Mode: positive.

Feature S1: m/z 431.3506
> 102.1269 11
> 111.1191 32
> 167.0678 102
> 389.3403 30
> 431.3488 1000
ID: Ion formula probably C28H47O3+. Retention 301 s.

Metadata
Source: Homo sapiens
Method: QTOF positive mode
Material: subcutaneous adipose tissue
Treatment: before acute exercise
Project: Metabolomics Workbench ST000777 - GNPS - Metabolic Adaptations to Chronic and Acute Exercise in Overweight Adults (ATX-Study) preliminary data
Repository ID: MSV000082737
